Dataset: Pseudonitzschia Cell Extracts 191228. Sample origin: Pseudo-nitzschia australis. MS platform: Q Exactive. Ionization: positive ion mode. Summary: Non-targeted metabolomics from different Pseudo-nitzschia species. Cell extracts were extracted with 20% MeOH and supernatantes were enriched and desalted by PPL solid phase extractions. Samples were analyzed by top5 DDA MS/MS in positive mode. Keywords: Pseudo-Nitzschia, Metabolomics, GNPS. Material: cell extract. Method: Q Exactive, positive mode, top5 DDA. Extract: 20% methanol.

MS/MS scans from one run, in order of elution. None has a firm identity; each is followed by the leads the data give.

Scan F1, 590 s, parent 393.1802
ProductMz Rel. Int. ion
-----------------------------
83.050    2
123.081   2
142.939   4
219.099   4
233.115   17        C12H18NaO3+
259.131   3
273.147   6         C15H22NaO3+
293.187   2
302.186   3
311.127   15
339.193   3
357.204   100       C20H30NaO4+
376.260   54
393.180   47        C20H31ClNaO4+ (precursor)
Call: Ion C20H31ClNaO4+, likely [M+Na]+ of C20H31ClO4; structure open. Estimated probability 0.75.

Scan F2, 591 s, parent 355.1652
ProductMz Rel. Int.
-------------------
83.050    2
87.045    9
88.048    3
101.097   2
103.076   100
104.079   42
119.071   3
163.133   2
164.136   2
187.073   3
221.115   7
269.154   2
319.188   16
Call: Neutral losses: HCl to 319.188. Low-mass fragments fit 103.076 C5H11O2+, 87.045 C4H7O2+.

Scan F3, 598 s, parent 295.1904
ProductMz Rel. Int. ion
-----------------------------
81.071    44        C6H9+
93.070    39        C7H9+
95.086    60        C7H11+
107.086   32        C8H11+
109.065   25        C7H9O+
109.102   30        C8H13+
119.086   27        C9H11+
121.101   34        C9H13+
123.081   64        C8H11O+
133.101   33        C10H13+
135.117   25        C10H15+
147.117   26        C11H15+
209.117   31        C12H17O3+
217.159   28        C15H21O+
221.118   25        C13H17O3+
277.180   68        C17H25O3+
277.216   100
295.191   37        C17H27O4+ (precursor)
Call: Ion formula C17H27O4+; adduct and structure open. Estimated probability 1.00.

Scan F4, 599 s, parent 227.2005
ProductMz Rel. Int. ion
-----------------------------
81.070    21        C6H9+
83.086    13        C6H11+
85.065    5         C5H9O+
93.070    13        C7H9+
95.086    43        C7H11+
97.102    8         C7H13+
107.086   15        C8H11+
109.102   41        C8H13+
116.107   14
121.101   16        C9H13+
123.081   7         C8H11O+
123.117   10        C9H15+
135.117   21
149.133   11        C11H17+
151.148   7         C11H19+
186.185   100
191.180   15        C14H23+
227.200   83        C14H27O2+ (precursor)
Call: Ion C14H27O2+, likely [M+H]+ of C14H26O2; structure open. Estimated probability 0.96.

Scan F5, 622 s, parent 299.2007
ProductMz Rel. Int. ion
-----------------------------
81.071    16        C6H9+
91.055    17        C7H7+
93.070    17        C7H9+
95.086    24        C7H11+
117.070   23        C9H9+
121.102   16        C9H13+
129.070   18        C10H9+
131.086   21        C10H11+
133.101   16        C10H13+
143.086   19        C11H11+
145.101   16        C11H13+
157.101   18        C12H13+
171.117   19        C13H15+
230.248   35
253.195   26        C19H25+
258.243   81
281.190   20        C20H25O+
299.200   100       C20H27O2+ (precursor)
Call: Ion formula C20H27O2+; adduct and structure open. Estimated probability 1.00.

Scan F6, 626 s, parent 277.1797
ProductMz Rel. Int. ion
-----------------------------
179.107   12        C11H15O2+
235.169   100       C15H23O2+
277.180   94        C17H25O3+ (precursor)
Call: Ion C17H25O3+, likely [M+H]+ of C17H24O3; structure open. Estimated probability 0.74.
Possible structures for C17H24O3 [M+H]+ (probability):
  (3,6-ditert-butyl-2-formylphenyl) acetate, CC(=O)Oc1c(C(C)(C)C)ccc(C(C)(C)C)c1C=O 0.09
  (2,6-ditert-butyl-4-formylphenyl) acetate, CC(=O)Oc1c(C(C)(C)C)cc(C=O)cc1C(C)(C)C 0.04
  CC(=O)OC=C1C=C(C(C)(C)C)C(=O)C(C(C)(C)C)=C1 0.03
  other 0.84

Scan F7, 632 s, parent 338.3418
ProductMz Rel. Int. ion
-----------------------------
81.071    25        C6H9+
83.086    35        C6H11+
85.102    14        C6H13+
93.070    16        C7H9+
95.086    27        C7H11+
97.065    12        C6H9O+
97.102    37        C7H13+
107.086   12        C8H11+
109.102   21        C8H13+
111.117   20        C8H15+
121.101   21        C9H13+
123.117   51        C9H15+
135.117   20        C10H15+
169.122   14
299.062   20
303.305   25        C22H39+
321.315   27        C22H41O+
338.342   100       C22H44NO+ (precursor)
Call: Ion C22H44NO+, likely [M+H]+ of C22H43NO; structure open. Class: Fatty Acyls. Estimated probability 0.95.

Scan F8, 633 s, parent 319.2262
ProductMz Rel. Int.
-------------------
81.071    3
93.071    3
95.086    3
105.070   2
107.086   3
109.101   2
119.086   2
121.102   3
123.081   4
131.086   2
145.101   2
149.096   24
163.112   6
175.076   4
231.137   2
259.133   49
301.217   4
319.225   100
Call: Low-mass fragments fit 163.112 C11H15O+, 149.096 C10H13O+, 131.086 C10H11+, 123.081 C8H11O+, 121.102 C9H13+, 107.086 C8H11+, 95.086 C7H11+, 93.071 C7H9+.

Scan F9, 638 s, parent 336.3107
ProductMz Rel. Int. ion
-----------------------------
83.086    3
85.102    7         C6H13+
89.060    65
107.071   4         C4H11O3+
133.086   12
151.096   100       C6H15O4+
262.188   8
318.215   2
319.284   4
Call: Likely Triethylene Glycol Monododecyl Ether, CCCCCCCCCCCCOCCOCCOCCO or a close isomer (C18H38O4, [M+NH4]+). Class: Organooxygen compounds. Estimated probability 0.71.
Possible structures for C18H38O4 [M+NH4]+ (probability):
  Triethylene Glycol Monododecyl Ether, CCCCCCCCCCCCOCCOCCOCCO 0.71
  2-[2-[2-(10-methylundecoxy)ethoxy]ethoxy]ethanol, CC(C)CCCCCCCCCOCCOCCOCCO 0.06
  2-[2-[2-(3-methylundecoxy)ethoxy]ethoxy]ethanol, CCCCCCCCC(C)CCOCCOCCOCCO 0.05
  2-[2-[2-(9-methylundecoxy)ethoxy]ethoxy]ethanol, CCC(C)CCCCCCCCOCCOCCOCCO 0.04
  2-[2-[2-(5-methylundecoxy)ethoxy]ethoxy]ethanol, CCCCCCC(C)CCCCOCCOCCOCCO 0.03
  other 0.11

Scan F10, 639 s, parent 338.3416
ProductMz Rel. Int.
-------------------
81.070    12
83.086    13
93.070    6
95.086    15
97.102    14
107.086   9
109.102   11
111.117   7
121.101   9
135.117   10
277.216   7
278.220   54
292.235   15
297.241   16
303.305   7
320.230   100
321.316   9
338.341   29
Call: Ion formula C22H44NO+; adduct and structure open.

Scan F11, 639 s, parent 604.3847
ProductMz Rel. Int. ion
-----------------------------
87.045    35        C4H7O2+
121.065   17        C8H9O+
163.075   11        C10H11O2+
177.127   100       C12H17O+ (piece *Cc1cc(C)c(O)c(C(C)(C)C)c1)
207.102   57        C12H15O3+
219.138   7         C14H19O2+ (piece *C(=O)CCc1cc(C)c(O)c(C(C)(C)C)c1)
263.164   62        C16H23O3+ (piece *CCOC(=O)CCc1cc(C)c(O)c(C(C)(C)C)c1)
475.232   2
Call: [M+NH4]+ of C34H50O8, probably Cc1cc(CCC(=O)OCCOCCOCCOC(=O)CCc2cc(C)c(O)c(C(C)(C)C)c2)cc(C(C)(C)C)c1O. Class: Benzene and substituted derivatives. Estimated probability 0.85.
Possible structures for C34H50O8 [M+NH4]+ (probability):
  Cc1cc(CCC(=O)OCCOCCOCCOC(=O)CCc2cc(C)c(O)c(C(C)(C)C)c2)cc(C(C)(C)C)c1O 0.85
  other 0.15

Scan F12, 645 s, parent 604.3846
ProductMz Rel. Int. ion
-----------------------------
87.045    34        C4H7O2+
121.065   18        C8H9O+
163.075   11        C10H11O2+
177.127   100       C12H17O+ (piece *Cc1cc(C)c(O)c(C(C)(C)C)c1)
207.102   64        C12H15O3+
219.138   7         C14H19O2+ (piece *C(=O)CCc1cc(C)c(O)c(C(C)(C)C)c1)
263.164   68        C16H23O3+ (piece *CCOC(=O)CCc1cc(C)c(O)c(C(C)(C)C)c1)
475.232   3
Call: [M+NH4]+ of C34H50O8, probably Cc1cc(CCC(=O)OCCOCCOCCOC(=O)CCc2cc(C)c(O)c(C(C)(C)C)c2)cc(C(C)(C)C)c1O. Class: Benzene and substituted derivatives. Estimated probability 0.85.
Possible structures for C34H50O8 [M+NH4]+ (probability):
  Cc1cc(CCC(=O)OCCOCCOCCOC(=O)CCc2cc(C)c(O)c(C(C)(C)C)c2)cc(C(C)(C)C)c1O 0.85
  other 0.15

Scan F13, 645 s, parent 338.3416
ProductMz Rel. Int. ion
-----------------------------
81.071    18        C6H9+
83.086    28        C6H11+
95.086    22        C7H11+
97.102    29        C7H13+
107.086   10        C8H11+
109.102   16        C8H13+
111.117   15        C8H15+
114.092   10        C6H12NO+
121.102   15        C9H13+
135.117   20        C10H15+
149.133   10        C11H17+
166.095   10
263.200   16
264.204   100
303.304   16        C22H39+
320.230   36
321.316   19        C22H41O+
338.342   74        C22H44NO+ (precursor)
Call: Ion C22H44NO+, likely [M+H]+ of C22H43NO; structure open. Estimated probability 0.78.

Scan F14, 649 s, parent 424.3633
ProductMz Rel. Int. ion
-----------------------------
85.102    6         C6H13+
89.060    100
107.071   2
133.086   70
151.097   5         C6H15O4+
177.112   13
195.123   4         C8H19O5+
239.149   74        C10H23O6+
282.138   3
407.337   10        C22H47O6+
Call: Likely Laureth-5, CCCCCCCCCCCCOCCOCCOCCOCCOCCO or a close isomer (C22H46O6, [M+NH4]+). Class: Organooxygen compounds. Estimated probability 0.81.
Possible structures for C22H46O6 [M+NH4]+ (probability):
  Laureth-5, CCCCCCCCCCCCOCCOCCOCCOCCOCCO 0.81
  other 0.19

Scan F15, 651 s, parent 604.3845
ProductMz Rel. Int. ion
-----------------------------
87.045    34        C4H7O2+
121.065   17        C8H9O+
163.075   12        C10H11O2+
177.127   100       C12H17O+ (piece *Cc1cc(C)c(O)c(C(C)(C)C)c1)
207.102   59        C12H15O3+
219.138   7         C14H19O2+ (piece *C(=O)CCc1cc(C)c(O)c(C(C)(C)C)c1)
263.164   64        C16H23O3+ (piece *CCOC(=O)CCc1cc(C)c(O)c(C(C)(C)C)c1)
475.232   3
Call: [M+NH4]+ of C34H50O8, probably Cc1cc(CCC(=O)OCCOCCOCCOC(=O)CCc2cc(C)c(O)c(C(C)(C)C)c2)cc(C(C)(C)C)c1O. Class: Benzene and substituted derivatives. Estimated probability 0.85.
Possible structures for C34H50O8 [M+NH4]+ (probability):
  Cc1cc(CCC(=O)OCCOCCOCCOC(=O)CCc2cc(C)c(O)c(C(C)(C)C)c2)cc(C(C)(C)C)c1O 0.85
  other 0.15
